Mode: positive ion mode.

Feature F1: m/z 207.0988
> 207.099 : 1000 [C10H16NaO3+ precursor]
> 121.101 : 469
> 167.106 : 384 [C10H15O2+ loss of HNaO]
> 149.096 : 305 [C10H13O+ loss of H3NaO2]
> 189.127 : 216
> 123.080 : 141 [C8H11O+ loss of C2H5NaO2]
> 93.070 : 130 [C7H9+ loss of C3H7NaO3]
> 151.075 : 116 [C9H11O2+ loss of CH5NaO]
> 79.054 : 109 [C6H7+ loss of C4H9NaO3]
> 147.116 : 89
> 81.070 : 85 [C6H9+ loss of C4H7NaO3]
> 119.085 : 81 [C9H11+ loss of CH5NaO3]
> 165.091 : 79 [C10H13O2+ loss of H3NaO]
> 125.059 : 77 [C7H9O2+ loss of C3H7NaO]
> 107.085 : 76 [C8H11+ loss of C2H5NaO3]
> 84.960 : 75
> 161.132 : 75
> 95.085 : 74 [C7H11+ loss of C3H5NaO3]
What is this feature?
Ion formula probably C10H16NaO3+. tR 3.5 min.

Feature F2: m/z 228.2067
> 72.081 : 1000 [C4H10N+ loss of C8H16N2O]
> 183.149 : 681 [C10H19N2O+ loss of C2H7N]
> 156.138 : 657 [C9H18NO+ loss of C3H8N2]
> 210.148 : 220
> 109.101 : 177 [C8H13+ loss of C4H13N3O]
> 81.070 : 116 [C6H9+ loss of C6H17N3O]
> 149.096 : 103
> 168.138 : 98 [C10H18NO+ loss of C2H8N2]
> 97.065 : 96 [C6H9O+ loss of C6H17N3]
> 67.054 : 95 [C5H7+ loss of C7H19N3O]
> 95.085 : 85 [C7H11+ loss of C5H15N3O]
> 121.101 : 84
> 93.070 : 73 [C7H9+ loss of C5H17N3O]
> 107.085 : 72 [C8H11+ loss of C4H15N3O]
> 133.101 : 70
> 193.122 : 70
> 85.065 : 69 [C5H9O+ loss of C7H17N3]
> 69.070 : 68 [C5H9+ loss of C7H17N3O]
Best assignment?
Composition C12H26N3O+; not identified further. A better scan would help confirm this. tR 3.5 min.

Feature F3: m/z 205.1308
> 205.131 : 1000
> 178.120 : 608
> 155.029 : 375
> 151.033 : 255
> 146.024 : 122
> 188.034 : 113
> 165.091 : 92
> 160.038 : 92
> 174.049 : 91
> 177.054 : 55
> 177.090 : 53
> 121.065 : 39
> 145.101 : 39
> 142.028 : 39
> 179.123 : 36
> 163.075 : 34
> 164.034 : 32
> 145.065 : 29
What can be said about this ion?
Ion formula probably C10H18N2NaO+. tR 3.5 min.

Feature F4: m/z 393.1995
> 393.198 : 1000 [C18H30N2NaO6+ precursor]
> 304.151 : 116 [C15H23NNaO4+ loss of C3H7NO2]
> 207.135 : 89 [C11H20NaO2+ loss of C7H10N2O4]
> 322.161 : 62 [C15H25NNaO5+ loss of C3H5NO]
> 183.074 : 61 [C6H12N2NaO3+]
> 375.187 : 50
> 349.088 : 29
> 149.023 : 28 [C8H5O3+]
> 361.088 : 27
> 349.172 : 26 [C16H26N2NaO5+ loss of C2H4O]
> 251.124 : 20
> 209.081 : 19 [C11H13O4+ loss of C7H17N2NaO2]
> 150.026 : 18
> 164.068 : 18 [C7H11NNaO2+]
> 189.125 : 17 [C11H18NaO+]
> 286.141 : 14 [C15H21NNaO3+ loss of C3H9NO3]
> 346.065 : 14
> 302.075 : 13
Which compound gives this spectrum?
Ion formula probably C18H30N2NaO6+. tR 3.6 min.

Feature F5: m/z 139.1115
> 139.112 : 1000 [C9H15O+ precursor]
> 121.028 : 542
> 93.070 : 434 [C7H9+ loss of C2H6O]
> 121.101 : 401
> 97.065 : 382 [C6H9O+ loss of C3H6]
> 81.070 : 350 [C6H9+ loss of C3H6O]
> 95.085 : 293 [C7H11+ loss of C2H4O]
> 83.049 : 265 [C5H7O+ loss of C4H8]
> 69.070 : 204 [C5H9+ loss of C4H6O]
> 79.054 : 185 [C6H7+ loss of C3H8O]
> 111.044 : 149
> 95.049 : 135 [C6H7O+ loss of C3H8]
> 67.054 : 125 [C5H7+ loss of C4H8O]
> 55.054 : 95 [C4H7+ loss of C5H8O]
> 57.034 : 83 [C3H5O+ loss of C6H10]
> 95.013 : 82
> 121.065 : 75
> 111.080 : 69 [C7H11O+ loss of C2H4]
Best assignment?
Ion C9H15O+, likely [M+H]+ of C9H14O; structure open. tR 3.6 min.

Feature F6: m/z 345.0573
> 345.057 : 1000 [C15H14NaO8+ precursor]
> 261.075 : 640 [C14H13O5+ loss of CHNaO3]
> 219.065 : 354 [C12H11O4+ loss of C3H3NaO4]
> 102.091 : 345
> 199.036 : 294 [C10H8NaO3+ loss of C5H6O5]
> 217.085 : 242 [C13H13O3+ loss of C2HNaO5]
> 327.047 : 206 [C15H12NaO7+ loss of H2O]
> 191.070 : 188 [C11H11O3+ loss of C4H3NaO5]
> 243.065 : 132 [C14H11O4+ loss of CH3NaO4]
> 263.055 : 126 [C13H11O6+ loss of C2H3NaO2]
> 287.055 : 124 [C15H11O6+ loss of H3NaO2]
> 169.047 : 105
> 95.085 : 92 [C7H11+]
> 81.070 : 90 [C6H9+]
> 305.065 : 88 [C15H13O7+ loss of HNaO]
> 123.117 : 82
> 109.101 : 80
> 213.054 : 77 [C13H9O3+ loss of C2H5NaO5]
Which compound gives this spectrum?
Ion C15H14NaO8+, likely [M+Na]+ of C15H14O8; structure open. A better scan would help confirm this. tR 3.6 min.

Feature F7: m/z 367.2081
> 153.088 : 1000 [C7H14NaO2+]
> 367.209 : 837 [C18H32NaO6+ precursor]
> 183.099 : 731 [C8H16NaO3+ loss of C10H16O3]
> 96.081 : 354
> 332.112 : 281
> 112.112 : 260
> 271.201 : 259
> 209.164 : 249
> 197.117 : 245 [C11H17O3+ loss of C7H15NaO3]
> 105.070 : 148 [C8H9+]
> 136.062 : 124
> 70.065 : 93
> 167.106 : 79 [C10H15O2+]
> 81.033 : 73 [C5H5O+]
> 141.055 : 73 [C7H9O3+]
> 350.123 : 54
> 121.101 : 50
> 237.159 : 49
What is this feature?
Ion formula probably C18H32NaO6+. A better scan would help confirm this. tR 3.6 min.

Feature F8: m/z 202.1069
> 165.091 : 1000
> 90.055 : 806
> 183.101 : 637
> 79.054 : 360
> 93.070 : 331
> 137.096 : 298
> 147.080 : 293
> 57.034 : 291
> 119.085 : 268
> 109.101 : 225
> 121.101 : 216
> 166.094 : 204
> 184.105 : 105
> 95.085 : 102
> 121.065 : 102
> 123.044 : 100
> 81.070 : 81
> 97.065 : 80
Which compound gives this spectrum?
Ion C9H16NO4+, likely [M+H]+ of C9H15NO4; structure open. tR 3.6 min.

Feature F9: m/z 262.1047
> 262.105 : 1000 [C12H17NNaO4+ precursor]
> 219.065 : 704
> 217.085 : 593
> 124.039 : 474 [C6H6NO2+ loss of C6H11NaO2]
> 191.070 : 423 [C11H11O3+ loss of CH6NNaO]
> 233.080 : 421
> 185.117 : 387 [C10H17O3+ loss of C2NNaO]
> 55.018 : 323 [C3H3O+]
> 243.065 : 291
> 205.086 : 262 [C12H13O3+ loss of H4NNaO]
> 177.091 : 259 [C11H13O2+ loss of CH4NNaO2]
> 167.106 : 230 [C10H15O2+ loss of C2H2NNaO2]
> 121.101 : 228
> 81.070 : 206 [C6H9+ loss of C6H8NNaO4]
> 138.055 : 186 [C7H8NO2+ loss of C5H9NaO2]
> 207.065 : 181 [C11H11O4+ loss of CH6NNa]
> 221.079 : 181 [C10H14NaO4+ loss of C2H3N]
> 192.101 : 176 [C11H14NO2+ loss of CH3NaO2]
Annotation?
Ion C12H17NNaO4+, likely [M+Na]+ of C12H17NO4; structure open. A better scan would help confirm this. tR 3.7 min.
Candidates for C12H17NO4 [M+Na]+, with the chance of each: Dihydroisoflavipucine, Cc1cc2c(c(=O)[nH]1)OC(C(O)CC(C)C)O2 (14%); something else (86%)

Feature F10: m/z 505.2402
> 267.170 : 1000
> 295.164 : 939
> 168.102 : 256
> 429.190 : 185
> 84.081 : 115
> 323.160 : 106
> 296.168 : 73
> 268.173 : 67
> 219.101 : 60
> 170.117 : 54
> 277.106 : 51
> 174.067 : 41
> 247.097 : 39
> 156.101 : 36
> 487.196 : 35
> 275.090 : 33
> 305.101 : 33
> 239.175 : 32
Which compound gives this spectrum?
Small ions: 170.117 C9H16NO2+, 84.081 C5H10N+. Formula: undetermined. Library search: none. tR 3.7 min.

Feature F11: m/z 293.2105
> 257.080 : 1000
> 275.200 : 653 [C18H27O2+ loss of H2O]
> 293.209 : 556 [C18H29O3+ precursor]
> 275.091 : 338
> 145.101 : 208 [C11H13+ loss of C7H16O3]
> 95.085 : 200 [C7H11+ loss of C11H18O3]
> 229.088 : 199
> 133.101 : 199 [C10H13+ loss of C8H16O3]
> 121.101 : 197
> 81.070 : 192 [C6H9+]
> 107.085 : 156 [C8H11+ loss of C10H18O3]
> 109.101 : 154 [C8H13+ loss of C10H16O3]
> 257.189 : 153 [C18H25O+ loss of 2 H2O]
> 173.132 : 152 [C13H17+ loss of C5H12O3]
> 93.070 : 151 [C7H9+]
> 149.096 : 150 [C10H13O+ loss of C8H16O2]
> 67.054 : 142 [C5H7+]
> 131.085 : 127 [C10H11+ loss of C8H18O3]
Annotation?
Composition C18H29O3+; not identified further. tR 3.7 min.

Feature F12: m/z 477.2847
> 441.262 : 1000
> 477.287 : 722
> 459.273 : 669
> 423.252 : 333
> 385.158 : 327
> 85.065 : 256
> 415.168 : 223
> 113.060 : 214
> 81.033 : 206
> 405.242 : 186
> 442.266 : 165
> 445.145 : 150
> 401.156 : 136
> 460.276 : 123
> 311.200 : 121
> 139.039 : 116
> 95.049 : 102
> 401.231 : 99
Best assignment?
Mass differences fit 3 H2O to 423.252. Tentative formulas, best first: C27H41O7+ 0.58. Top candidate: [M+H]+ of C27H40O7. Assuming C27H41O7+: assigned ions: 459.273 C27H39O6+, 441.262 C27H37O5+, 423.252 C27H35O4+, 405.242 C27H33O3+, 401.231 C24H33O5+, 311.200 C21H27O2+, 139.039 C7H7O3+, 113.060 C6H9O2+, 95.049 C6H7O+, 85.065 C5H9O+, 81.033 C5H5O+. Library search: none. tR 3.7 min.

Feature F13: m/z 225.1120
> 184.096 : 1000
> 121.065 : 986 [C8H9O+ loss of C4H8O3]
> 165.091 : 572 [C10H13O2+ loss of C2H4O2]
> 183.101 : 567 [C10H15O3+ loss of C2H2O]
> 207.065 : 431
> 147.080 : 331 [C10H11O+ loss of C2H6O3]
> 119.085 : 256 [C9H11+ loss of C3H6O4]
> 93.070 : 212 [C7H9+ loss of C5H8O4]
> 121.101 : 211
> 225.111 : 195 [C12H17O4+ precursor]
> 81.070 : 181 [C6H9+ loss of C6H8O4]
> 139.075 : 155 [C8H11O2+ loss of C4H6O2]
> 79.054 : 151 [C6H7+ loss of C6H10O4]
> 165.054 : 148 [C9H9O3+ loss of C3H8O]
> 167.106 : 147 [C10H15O2+ loss of C2H2O2]
> 123.044 : 134 [C7H7O2+ loss of C5H10O2]
> 137.096 : 128 [C9H13O+ loss of C3H4O3]
> 185.117 : 121
Which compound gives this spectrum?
Ion C12H17O4+, likely [M+H]+ of C12H16O4; structure open. tR 3.8 min.

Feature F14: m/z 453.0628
> 435.052 : 1000 [C23H15O7S+ loss of H2O]
> 287.070 : 937 [C19H11O3+ loss of C4H6O5S]
> 315.064 : 469 [C20H11O4+ loss of C3H6O4S]
> 316.072 : 334 [C20H12O4+•]
> 371.036 : 321
> 288.075 : 164
> 436.055 : 155
> 343.041 : 126 [C21H11O3S+ loss of C2H6O5]
> 333.076 : 125 [C20H13O5+ loss of C3H4O3S]
> 399.031 : 122
> 286.062 : 119 [C19H10O3+•]
> 407.183 : 87
> 389.046 : 81 [C22H13O5S+ loss of CH2O2 + H2O]
> 453.064 : 79 [C23H17O8S+ precursor]
> 417.041 : 75 [C23H13O6S+ loss of 2 H2O]
> 314.057 : 71
> 259.096 : 54
> 107.049 : 53 [C7H7O+]
Identity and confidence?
Ion C23H17O8S+, likely [M+H]+ of C23H16O8S; structure open. tR 3.9 min.

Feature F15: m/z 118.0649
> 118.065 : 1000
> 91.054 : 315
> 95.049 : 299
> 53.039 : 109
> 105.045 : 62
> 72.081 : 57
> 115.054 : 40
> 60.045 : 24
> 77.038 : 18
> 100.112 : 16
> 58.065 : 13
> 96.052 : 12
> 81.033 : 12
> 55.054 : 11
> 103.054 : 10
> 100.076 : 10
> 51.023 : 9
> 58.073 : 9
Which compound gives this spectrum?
Composition C8H8N+; not identified further. tR 3.9 min.

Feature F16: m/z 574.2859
> 216.123 : 1000 [C10H18NO4+]
> 159.065 : 939 [C7H11O4+]
> 360.164 : 660 [C16H26NO8+]
> 123.117 : 451 [C9H15+]
> 574.285 : 387 [C27H44NO12+ precursor]
> 81.070 : 166 [C6H9+]
> 99.044 : 161 [C5H7O2+]
> 84.081 : 142 [C5H10N+]
> 115.039 : 127 [C5H7O3+]
> 102.091 : 116 [C5H12NO+]
> 217.126 : 57
> 242.138 : 51 [C12H20NO4+]
> 361.167 : 49
> 145.049 : 44 [C6H9O4+]
> 176.091 : 42 [C7H14NO4+]
> 320.133 : 39
> 386.181 : 38
> 95.085 : 32
What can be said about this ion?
Ion formula probably C27H44NO12+. tR 4.0 min.

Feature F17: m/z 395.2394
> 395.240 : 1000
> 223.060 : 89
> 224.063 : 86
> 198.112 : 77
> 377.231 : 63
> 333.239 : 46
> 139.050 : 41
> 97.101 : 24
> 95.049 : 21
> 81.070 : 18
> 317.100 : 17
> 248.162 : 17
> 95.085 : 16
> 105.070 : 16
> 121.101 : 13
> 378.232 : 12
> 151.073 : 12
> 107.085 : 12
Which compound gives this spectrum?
Composition C20H36NaO6+; not identified further. A better scan would help confirm this. tR 4.0 min.

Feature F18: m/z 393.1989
> 393.198 : 1000 [C18H30N2NaO6+ precursor]
> 288.156 : 188 [C15H23NNaO3+ loss of C3H7NO3]
> 306.167 : 40 [C15H25NNaO4+ loss of C3H5NO2]
> 235.130 : 32 [C12H20NaO3+ loss of C6H10N2O3]
> 375.187 : 30
> 138.016 : 24 [C4H5NNaO3+]
> 125.096 : 22 [C8H13O+]
> 97.101 : 20 [C7H13+]
> 223.060 : 18 [C11H11O5+ loss of C7H19N2NaO]
> 289.160 : 17
> 191.140 : 16 [C11H20NaO+]
> 181.058 : 11 [C6H10N2NaO3+]
> 189.100 : 11 [C9H14N2NaO+]
> 163.060 : 9 [C6H11O5+]
> 363.189 : 8 [C17H28N2NaO5+ loss of CH2O]
> 260.161 : 7
> 309.140 : 7
> 142.086 : 6
Best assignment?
Ion formula probably C18H30N2NaO6+. tR 4.0 min.

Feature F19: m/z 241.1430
> 199.115 : 1000
> 223.132 : 780 [C13H19O3+ loss of H2O]
> 153.054 : 696 [C8H9O3+ loss of C5H12O]
> 125.059 : 505 [C7H9O2+ loss of C6H12O2]
> 125.023 : 476 [C6H5O3+ loss of C7H16O]
> 155.070 : 396 [C8H11O3+ loss of C5H10O]
> 167.106 : 256 [C10H15O2+ loss of C3H6O2]
> 167.070 : 236 [C9H11O3+ loss of C4H10O]
> 241.142 : 230 [C13H21O4+ precursor]
> 198.112 : 224
> 200.117 : 209
> 185.117 : 174 [C10H17O3+ loss of C3H4O]
> 153.090 : 127 [C9H13O2+ loss of C4H8O2]
> 69.070 : 116 [C5H9+ loss of C8H12O4]
> 154.094 : 100
> 181.085 : 77 [C10H13O3+ loss of C3H8O]
> 97.101 : 76 [C7H13+ loss of C6H8O4]
> 157.049 : 73 [C7H9O4+ loss of C6H12]
Which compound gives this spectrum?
Ion C13H21O4+, likely [M+H]+ of C13H20O4; structure open. tR 4.1 min.

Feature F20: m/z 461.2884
> 425.267 : 1000 [C27H37O4+ loss of 2 H2O]
> 461.289 : 999 [C27H41O6+ precursor]
> 443.278 : 833 [C27H39O5+ loss of H2O]
> 407.257 : 404 [C27H35O3+ loss of 3 H2O]
> 85.063 : 245
> 420.168 : 237
> 113.058 : 200
> 272.080 : 191
> 283.169 : 186 [C19H23O2+ loss of C8H18O4]
> 265.158 : 183
> 426.271 : 182
> 389.246 : 157 [C27H33O2+ loss of H8O4]
> 123.078 : 154
> 444.282 : 152
> 285.184 : 145 [C19H25O2+ loss of C8H16O4]
> 311.200 : 141 [C21H27O2+ loss of C6H14O4]
> 121.063 : 128
> 295.204 : 124 [C21H27O+ loss of C6H14O5]
Annotation?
Composition C27H41O6+; not identified further. A better scan would help confirm this. tR 4.1 min.

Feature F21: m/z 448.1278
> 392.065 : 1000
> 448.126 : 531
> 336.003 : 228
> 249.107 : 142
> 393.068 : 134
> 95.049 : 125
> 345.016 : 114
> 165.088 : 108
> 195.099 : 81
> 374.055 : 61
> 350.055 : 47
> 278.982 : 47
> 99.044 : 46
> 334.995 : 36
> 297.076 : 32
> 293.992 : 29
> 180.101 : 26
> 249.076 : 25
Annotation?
Reads as metal adduct ion. tR 4.1 min.

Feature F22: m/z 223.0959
> 181.086 : 1000 [C10H13O3+ loss of C2H2O]
> 223.095 : 993 [C12H15O4+ precursor]
> 205.086 : 650 [C12H13O3+ loss of H2O]
> 153.091 : 522 [C9H13O2+ loss of C3H2O2]
> 111.044 : 449 [C6H7O2+ loss of C6H8O2]
> 107.085 : 209 [C8H11+ loss of C4H4O4]
> 95.085 : 201 [C7H11+ loss of C5H4O4]
> 205.050 : 190
> 163.075 : 180 [C10H11O2+ loss of C2H4O2]
> 183.101 : 174
> 93.070 : 172 [C7H9+ loss of C5H6O4]
> 163.039 : 171 [C9H7O3+ loss of C3H8O]
> 135.044 : 171 [C8H7O2+ loss of C4H8O2]
> 186.091 : 162
> 187.075 : 153 [C12H11O2+ loss of 2 H2O]
> 81.070 : 148 [C6H9+ loss of C6H6O4]
> 149.059 : 146 [C9H9O2+ loss of C3H6O2]
> 135.080 : 142 [C9H11O+ loss of C3H4O3]
Best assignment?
Composition C12H15O4+; not identified further. A better scan would help confirm this. tR 4.1 min.

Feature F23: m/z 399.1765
> 399.177 : 1000 [C21H28NaO6+ precursor]
> 223.094 : 311 [C10H16NaO4+ loss of C11H12O2]
> 224.097 : 21
> 159.080 : 15 [C11H11O+]
> 205.049 : 12 [C11H9O4+ loss of C10H19NaO2]
> 95.085 : 6
What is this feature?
Ion formula probably C21H28NaO6+. tR 4.1 min.

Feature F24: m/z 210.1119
> 154.049 : 1000 [C7H8NO3+ loss of C4H8]
> 112.039 : 178 [C5H6NO2+ loss of C6H10O]
> 168.065 : 114 [C8H10NO3+ loss of C3H6]
> 210.112 : 70 [C11H16NO3+ precursor]
> 150.055 : 46 [C8H8NO2+ loss of C3H8O]
> 155.053 : 40
> 191.070 : 40
> 151.111 : 31
> 169.049 : 30
> 81.070 : 29
> 107.085 : 28
> 95.085 : 28
> 191.143 : 26
> 69.070 : 25
> 121.064 : 24
> 194.057 : 24
> 109.101 : 23
> 93.070 : 22
What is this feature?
Ion C11H16NO3+, likely [M+H]+ of C11H15NO3; structure open. tR 4.1 min.

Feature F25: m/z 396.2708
> 396.272 : 1000 [C20H39NNaO5+ precursor]
> 197.080 : 21 [C10H13O4+ loss of C10H26NNaO]
> 333.239 : 20 [C19H34NaO3+ loss of CH5NO2]
> 273.039 : 15
> 238.141 : 15 [C11H21NNaO3+ loss of C9H18O2]
> 379.081 : 15
> 201.111 : 14 [C10H17O4+ loss of C10H22NNaO]
> 137.023 : 13 [C7H5O3+]
> 377.231 : 13
> 95.085 : 11 [C7H11+]
> 81.070 : 8 [C6H9+]
> 121.101 : 8
> 107.085 : 8 [C8H11+]
> 296.183 : 8 [C14H27NNaO4+ loss of C6H12O]
> 159.080 : 7 [C11H11O+]
> 334.243 : 7
> 179.070 : 7 [C10H11O3+]
> 105.070 : 7 [C8H9+]
Best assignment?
Ion C20H39NNaO5+, likely [M+Na]+ of C20H39NO5; structure open. This ion alone may not settle the call. tR 4.1 min.

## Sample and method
Source: Alternaria
MS platform: Q Exactive
Sample: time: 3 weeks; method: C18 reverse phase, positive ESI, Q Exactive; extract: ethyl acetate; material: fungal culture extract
Study: Chemical and Genetic Fungal Diversity
Tags: LCMS, ALTERNARIA
